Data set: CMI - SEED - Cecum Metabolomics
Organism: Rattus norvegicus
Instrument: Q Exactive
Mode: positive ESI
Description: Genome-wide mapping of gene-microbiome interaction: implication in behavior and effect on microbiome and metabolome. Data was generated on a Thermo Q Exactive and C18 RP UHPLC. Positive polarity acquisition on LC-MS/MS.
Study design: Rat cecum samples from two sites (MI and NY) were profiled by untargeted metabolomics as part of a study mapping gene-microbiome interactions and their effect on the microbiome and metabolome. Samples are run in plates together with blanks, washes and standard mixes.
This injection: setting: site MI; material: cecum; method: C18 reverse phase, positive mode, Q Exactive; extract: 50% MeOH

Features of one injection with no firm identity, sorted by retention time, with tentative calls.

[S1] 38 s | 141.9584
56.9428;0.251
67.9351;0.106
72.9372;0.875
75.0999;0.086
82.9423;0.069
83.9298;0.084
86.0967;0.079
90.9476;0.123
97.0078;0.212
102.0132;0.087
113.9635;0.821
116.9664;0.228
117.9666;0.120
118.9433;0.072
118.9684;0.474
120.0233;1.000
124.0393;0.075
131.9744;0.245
Reads as inorganic or metal-containing ion.

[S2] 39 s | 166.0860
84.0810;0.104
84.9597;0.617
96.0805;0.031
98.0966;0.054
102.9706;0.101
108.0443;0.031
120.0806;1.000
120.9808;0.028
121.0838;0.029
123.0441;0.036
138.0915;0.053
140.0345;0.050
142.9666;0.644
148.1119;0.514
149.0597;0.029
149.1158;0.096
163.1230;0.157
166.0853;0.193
Likely Phenylalanine, NC(Cc1ccccc1)C(=O)O (C9H11NO2, [M+H]+). Some main peaks are unassigned, so the spectrum may be mixed.

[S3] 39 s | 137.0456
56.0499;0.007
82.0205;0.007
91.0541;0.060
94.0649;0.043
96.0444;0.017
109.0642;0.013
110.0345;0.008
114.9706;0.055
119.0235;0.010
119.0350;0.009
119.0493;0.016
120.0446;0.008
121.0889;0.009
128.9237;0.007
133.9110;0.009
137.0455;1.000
The ion is C5H5N4O+.

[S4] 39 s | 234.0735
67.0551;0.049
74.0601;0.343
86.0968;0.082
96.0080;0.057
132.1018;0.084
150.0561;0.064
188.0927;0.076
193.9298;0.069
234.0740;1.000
Ion formula probably C10H13NNaO4+. Another ion of the same compound would help confirm this.

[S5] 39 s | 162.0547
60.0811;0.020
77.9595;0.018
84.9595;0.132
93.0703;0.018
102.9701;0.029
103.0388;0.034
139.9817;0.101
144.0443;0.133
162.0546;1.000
The ion is C9H8NO2+.

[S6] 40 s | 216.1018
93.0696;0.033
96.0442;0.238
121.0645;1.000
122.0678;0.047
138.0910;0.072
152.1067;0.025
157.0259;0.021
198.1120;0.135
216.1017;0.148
Ion formula probably C13H14NO2+.
Peaks: 216.1017 C13H14NO2+ precursor; 121.0645 C8H9O+; 96.0442 C5H6NO+

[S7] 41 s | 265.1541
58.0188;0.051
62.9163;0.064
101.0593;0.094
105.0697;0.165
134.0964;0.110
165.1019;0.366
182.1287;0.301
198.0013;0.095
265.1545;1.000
Ion formula probably C14H21N2O3+.
Peaks: 265.1545 C14H21N2O3+ precursor; 165.1019 C9H13N2O+; 134.0964 C9H12N+; 105.0697 C8H9+; 101.0593 C5H9O2+

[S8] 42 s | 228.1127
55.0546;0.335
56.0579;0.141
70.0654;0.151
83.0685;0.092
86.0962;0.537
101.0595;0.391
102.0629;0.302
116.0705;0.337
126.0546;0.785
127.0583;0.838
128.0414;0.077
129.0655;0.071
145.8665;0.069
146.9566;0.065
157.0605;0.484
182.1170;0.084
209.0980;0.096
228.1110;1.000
By mass alone: 86.0962 C5H12N+, 70.0654 C4H8N+, 55.0546 C4H7+.
